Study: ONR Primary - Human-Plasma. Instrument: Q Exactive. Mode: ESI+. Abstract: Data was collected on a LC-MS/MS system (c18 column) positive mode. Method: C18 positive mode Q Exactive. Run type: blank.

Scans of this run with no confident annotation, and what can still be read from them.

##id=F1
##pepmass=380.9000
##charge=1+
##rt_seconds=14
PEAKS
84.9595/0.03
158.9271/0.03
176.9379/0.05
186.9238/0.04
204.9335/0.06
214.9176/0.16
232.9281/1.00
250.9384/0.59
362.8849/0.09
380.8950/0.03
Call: Reads as inorganic or metal-containing ion.

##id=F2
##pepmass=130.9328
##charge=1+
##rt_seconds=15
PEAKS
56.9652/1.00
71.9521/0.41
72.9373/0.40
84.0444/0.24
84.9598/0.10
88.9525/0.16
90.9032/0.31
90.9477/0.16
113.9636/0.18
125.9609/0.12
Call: Reads as inorganic or metal-containing ion.

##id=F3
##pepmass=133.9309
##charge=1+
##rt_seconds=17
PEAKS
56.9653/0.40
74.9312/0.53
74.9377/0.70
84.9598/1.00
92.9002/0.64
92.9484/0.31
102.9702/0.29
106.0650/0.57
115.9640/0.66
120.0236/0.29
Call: Reads as inorganic or metal-containing ion.

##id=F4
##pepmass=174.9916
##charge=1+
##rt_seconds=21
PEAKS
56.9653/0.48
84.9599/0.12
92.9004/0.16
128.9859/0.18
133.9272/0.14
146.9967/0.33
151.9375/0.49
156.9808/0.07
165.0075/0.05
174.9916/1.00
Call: Reads as inorganic or metal-containing ion.

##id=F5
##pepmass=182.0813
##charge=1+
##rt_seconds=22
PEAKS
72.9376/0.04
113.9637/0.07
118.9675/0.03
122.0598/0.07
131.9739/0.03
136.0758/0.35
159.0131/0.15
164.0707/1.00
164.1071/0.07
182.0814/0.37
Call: Main product ions: 164.0707 C9H10NO2+, 136.0758 C8H10NO+, 122.0598 C7H8NO+. C9H12NO3+; most likely C9H11NO3 as [M+H]+. No structure assigned.
Candidates for C9H11NO3 [M+H]+, with the chance of each: Tyrosine, NC(Cc1ccc(O)cc1)C(=O)O, p=0.13; none of these, p=0.87

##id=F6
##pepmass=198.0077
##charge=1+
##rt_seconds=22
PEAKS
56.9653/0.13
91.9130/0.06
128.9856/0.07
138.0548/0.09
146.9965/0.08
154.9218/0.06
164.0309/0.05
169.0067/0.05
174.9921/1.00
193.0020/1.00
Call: Likely calcium adduct ion: CaC6H8NO4+.

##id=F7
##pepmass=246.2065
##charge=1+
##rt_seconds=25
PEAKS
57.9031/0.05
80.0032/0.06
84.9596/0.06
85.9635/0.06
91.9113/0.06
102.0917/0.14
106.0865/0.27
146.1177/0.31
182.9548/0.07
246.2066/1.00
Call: C13H28NO3+; most likely C13H27NO3 as [M+H]+. No structure assigned. A better scan would help confirm this.
Candidates, with the chance of each: CC1(C)CC(O)CC(C)(C)N1CCOCCO as [M+H]+ (in silico), p=0.14; CC1(C)CC(O)CC(C)(C)N1C(C)(O)CCO as [M+H]+, p=0.04; CC(C)(O)CON1C(C)(C)CC(O)CC1(C)C as [M+H]+, p=0.04; CC1(C)CC(O)CC(C)(C)[N+]1(CCO)CCO as [M]+, p=0.03; none of these, p=0.75

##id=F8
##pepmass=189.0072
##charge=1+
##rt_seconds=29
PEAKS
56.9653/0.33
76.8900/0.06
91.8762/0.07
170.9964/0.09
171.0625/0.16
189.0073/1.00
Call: Neutral losses: H2O to 170.9964, C5H8O4 to 56.9653.

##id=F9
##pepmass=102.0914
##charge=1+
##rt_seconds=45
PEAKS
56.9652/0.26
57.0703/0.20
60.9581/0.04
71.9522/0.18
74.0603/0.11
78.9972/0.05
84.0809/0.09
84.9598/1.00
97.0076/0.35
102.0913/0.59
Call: The ion is C5H12NO+. Some main peaks are unassigned, so the spectrum may be mixed.

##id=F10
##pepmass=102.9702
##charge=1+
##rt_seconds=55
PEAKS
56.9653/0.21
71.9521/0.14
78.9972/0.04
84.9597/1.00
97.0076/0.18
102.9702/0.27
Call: Reads as inorganic or metal-containing ion.

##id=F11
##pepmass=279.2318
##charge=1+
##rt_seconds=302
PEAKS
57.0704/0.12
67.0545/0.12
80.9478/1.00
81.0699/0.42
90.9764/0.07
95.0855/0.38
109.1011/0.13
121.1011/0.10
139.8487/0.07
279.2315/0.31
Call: Assigned ions: 109.1011 C8H13+, 95.0855 C7H11+, 81.0699 C6H9+, 67.0545 C5H7+. The ion is C18H31O2+.

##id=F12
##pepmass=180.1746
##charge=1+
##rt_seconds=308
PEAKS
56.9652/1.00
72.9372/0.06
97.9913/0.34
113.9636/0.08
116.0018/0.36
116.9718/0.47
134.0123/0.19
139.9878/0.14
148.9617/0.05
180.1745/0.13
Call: The ion is C12H22N+. Possibly formed in the source. Some main peaks are unassigned, so the spectrum may be mixed.

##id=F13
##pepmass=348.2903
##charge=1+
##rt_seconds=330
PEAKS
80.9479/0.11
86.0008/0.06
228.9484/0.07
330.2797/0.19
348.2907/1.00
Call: The ion is C22H38NO2+.
